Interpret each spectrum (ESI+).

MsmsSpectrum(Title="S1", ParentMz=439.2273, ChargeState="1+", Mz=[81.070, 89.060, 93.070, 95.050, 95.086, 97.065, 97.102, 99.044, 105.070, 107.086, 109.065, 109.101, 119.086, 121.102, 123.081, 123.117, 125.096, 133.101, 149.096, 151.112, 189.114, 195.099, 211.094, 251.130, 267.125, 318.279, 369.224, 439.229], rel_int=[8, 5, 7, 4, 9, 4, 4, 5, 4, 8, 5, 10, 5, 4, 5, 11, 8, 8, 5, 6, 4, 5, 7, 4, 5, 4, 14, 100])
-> Low-mass fragments fit 151.112 C10H15O+, 149.096 C10H13O+, 123.117 C9H15+, 123.081 C8H11O+, 121.102 C9H13+, 119.086 C9H11+, 109.101 C8H13+, 109.065 C7H9O+, 107.086 C8H11+, 105.070 C8H9+, 99.044 C5H7O2+, 97.102 C7H13+, 97.065 C6H9O+, 95.086 C7H11+, 95.050 C6H7O+, 93.070 C7H9+, 89.060 C4H9O2+, 81.070 C6H9+. Commonly read as 89.060 (polyethylene glycol unit), though other structures fit. No formula scored well. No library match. RT = 4.3 min

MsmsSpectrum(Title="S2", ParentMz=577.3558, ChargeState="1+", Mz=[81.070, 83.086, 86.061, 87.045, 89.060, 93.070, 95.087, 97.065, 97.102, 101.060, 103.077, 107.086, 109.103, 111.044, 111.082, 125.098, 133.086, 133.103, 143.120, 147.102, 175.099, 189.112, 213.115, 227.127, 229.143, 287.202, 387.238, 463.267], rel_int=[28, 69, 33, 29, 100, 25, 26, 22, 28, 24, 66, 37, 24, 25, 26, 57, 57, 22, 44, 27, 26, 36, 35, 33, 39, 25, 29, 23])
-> Low-mass fragments fit 147.102 C7H15O3+, 111.044 C6H7O2+, 107.086 C8H11+, 101.060 C5H9O2+, 97.102 C7H13+, 97.065 C6H9O+, 93.070 C7H9+, 89.060 C4H9O2+, 87.045 C4H7O2+, 86.061 C4H8NO+, 83.086 C6H11+, 81.070 C6H9+. Commonly read as 89.060 (polyethylene glycol unit), though other structures fit. No formula scored well. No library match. RT = 4.3 min

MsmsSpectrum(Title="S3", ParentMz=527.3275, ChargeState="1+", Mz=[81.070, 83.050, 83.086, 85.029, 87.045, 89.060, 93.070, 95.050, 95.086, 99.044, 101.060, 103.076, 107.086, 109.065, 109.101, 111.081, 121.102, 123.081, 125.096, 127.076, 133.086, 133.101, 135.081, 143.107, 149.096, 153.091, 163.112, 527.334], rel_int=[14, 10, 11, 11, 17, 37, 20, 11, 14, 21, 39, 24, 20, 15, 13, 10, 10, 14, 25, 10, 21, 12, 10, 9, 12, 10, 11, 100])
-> Low-mass fragments fit 163.112 C11H15O+, 149.096 C10H13O+, 143.107 C8H15O2+, 135.081 C9H11O+, 127.076 C7H11O2+, 123.081 C8H11O+, 121.102 C9H13+, 111.081 C7H11O+, 109.101 C8H13+, 109.065 C7H9O+, 107.086 C8H11+, 103.076 C5H11O2+, 101.060 C5H9O2+, 99.044 C5H7O2+, 95.086 C7H11+, 95.050 C6H7O+, 93.070 C7H9+, 89.060 C4H9O2+, 87.045 C4H7O2+, 85.029 C4H5O2+, 83.086 C6H11+, 83.050 C5H7O+, 81.070 C6H9+. Commonly read as 89.060 (polyethylene glycol unit), though other structures fit. No formula scored well. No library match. RT = 4.3 min

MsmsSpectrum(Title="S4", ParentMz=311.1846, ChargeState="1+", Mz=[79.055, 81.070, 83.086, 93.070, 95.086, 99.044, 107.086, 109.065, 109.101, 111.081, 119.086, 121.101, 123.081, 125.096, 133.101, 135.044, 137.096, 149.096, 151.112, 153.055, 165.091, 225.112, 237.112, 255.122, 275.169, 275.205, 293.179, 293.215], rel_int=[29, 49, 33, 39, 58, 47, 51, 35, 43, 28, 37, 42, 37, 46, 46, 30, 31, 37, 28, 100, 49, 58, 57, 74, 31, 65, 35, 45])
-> Precursor loses C4H8 to 255.122. Low-mass fragments fit 153.055 C8H9O3+, 151.112 C10H15O+, 149.096 C10H13O+, 137.096 C9H13O+, 123.081 C8H11O+, 121.101 C9H13+, 119.086 C9H11+, 111.081 C7H11O+, 109.101 C8H13+, 109.065 C7H9O+, 107.086 C8H11+, 99.044 C5H7O2+, 95.086 C7H11+, 93.070 C7H9+, 83.086 C6H11+, 81.070 C6H9+, 79.055 C6H7+. No formula scored well. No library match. RT = 4.4 min

MsmsSpectrum(Title="S5", ParentMz=279.1367, ChargeState="1+", Mz=[81.070, 83.086, 91.055, 93.070, 95.086, 103.055, 105.070, 107.049, 107.086, 109.065, 109.102, 117.070, 119.085, 121.101, 131.049, 132.057, 133.066, 133.101, 135.080, 147.080, 149.023, 171.080, 211.076, 225.091, 233.132, 237.091, 263.164, 279.137], rel_int=[21, 8, 11, 11, 21, 12, 13, 35, 10, 11, 14, 13, 8, 8, 100, 62, 16, 7, 7, 7, 11, 7, 9, 13, 8, 32, 20, 82], assignment=["C6H9+", "C6H11+", "C7H7+", "C7H9+", "C7H11+", "C8H7+", "C8H9+", "C7H7O+", "C8H11+", "C7H9O+", "C8H13+", "C9H9+", "C9H11+", "C9H13+", "C9H7O+", "C9H8O+•", "C9H9O+", "", "C9H11O+", "C10H11O+", "", "C12H11O+", "C14H11O2+ (C5H8 lost)", "C15H13O2+ (C4H6 lost)", "C18H17+ (CH2O2 lost)", "C16H13O2+ (C3H6 lost)", "", "C19H19O2+ (precursor)"])
-> Best ion formula, uncertain: C19H19O2+. (p = 0.68). RT = 4.4 min

MsmsSpectrum(Title="S6", ParentMz=467.3217, ChargeState="1+", Mz=[81.070, 83.050, 89.060, 93.070, 95.050, 95.086, 97.065, 99.044, 101.060, 102.063, 105.070, 107.086, 109.065, 109.101, 119.086, 121.101, 123.081, 125.096, 131.085, 133.086, 133.101, 135.080, 145.101, 147.117, 149.096, 157.101, 163.112, 173.132], rel_int=[10, 7, 12, 12, 7, 12, 7, 13, 100, 6, 9, 14, 9, 9, 10, 9, 8, 10, 6, 6, 11, 7, 8, 9, 9, 6, 5, 6], assignment=["C6H9+", "C5H7O+", "C4H9O2+", "C7H9+", "C6H7O+", "C7H11+", "C6H9O+", "C5H7O2+", "C5H9O2+", "", "C8H9+", "C8H11+", "C7H9O+", "C8H13+", "C9H11+", "C9H13+", "C8H11O+", "", "C10H11+", "", "", "C9H11O+", "C11H13+", "C11H15+", "C10H13O+", "C12H13+", "C11H15O+", "C13H17+"])
-> Best ion formula, uncertain: C23H47O9+. Another ion of the same compound would help confirm this. (p = 0.60). RT = 4.4 min

MsmsSpectrum(Title="S7", ParentMz=489.3024, ChargeState="1+", Mz=[81.070, 83.086, 89.060, 93.070, 95.086, 97.102, 99.045, 100.076, 101.060, 103.076, 107.086, 109.102, 111.044, 121.101, 125.096, 129.056, 133.086, 135.117, 145.101, 147.067, 163.112, 189.115, 211.136, 227.127, 228.131, 229.144, 245.142, 489.303], rel_int=[2, 5, 4, 3, 3, 2, 3, 3, 3, 3, 3, 3, 3, 2, 5, 3, 2, 2, 2, 2, 4, 3, 2, 10, 3, 2, 5, 100], assignment=["C6H9+", "C6H11+", "C4H9O2+", "C7H9+", "C7H11+", "C7H13+", "C5H7O2+", "", "C5H9O2+", "C5H11O2+", "C8H11+", "C8H13+", "C6H7O2+", "C9H13+", "", "", "", "C10H15+", "C11H13+", "", "C11H15O+", "", "", "C12H19O4+", "", "C12H21O4+", "", "C23H46NaO9+ (precursor)"])
-> Best ion formula, uncertain: C23H46NaO9+. Another ion of the same compound would help confirm this. (p = 0.58). RT = 4.4 min

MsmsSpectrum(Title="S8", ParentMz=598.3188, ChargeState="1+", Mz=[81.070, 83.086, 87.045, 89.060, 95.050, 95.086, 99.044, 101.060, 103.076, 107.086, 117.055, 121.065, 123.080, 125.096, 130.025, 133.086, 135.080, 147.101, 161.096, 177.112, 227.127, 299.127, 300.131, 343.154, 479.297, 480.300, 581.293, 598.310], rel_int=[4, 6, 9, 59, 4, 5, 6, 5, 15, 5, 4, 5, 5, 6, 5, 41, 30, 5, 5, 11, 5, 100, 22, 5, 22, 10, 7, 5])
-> Low-mass fragments fit 135.080 C9H11O+, 107.086 C8H11+, 103.076 C5H11O2+, 101.060 C5H9O2+, 99.044 C5H7O2+, 89.060 C4H9O2+, 87.045 C4H7O2+, 83.086 C6H11+. Commonly read as 89.060 (polyethylene glycol unit), though other structures fit. Candidate ion formulas, none certain: C26H52N3O8S2+, score 0.09. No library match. RT = 4.4 min

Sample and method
Listed for the study as a whole: Homo sapiens, environmental samples
Acquired on: Orbitrap (Q-Exactive)
Study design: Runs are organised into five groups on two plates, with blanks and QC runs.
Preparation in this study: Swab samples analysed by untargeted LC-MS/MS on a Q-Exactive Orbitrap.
Sample metadata: material: swab
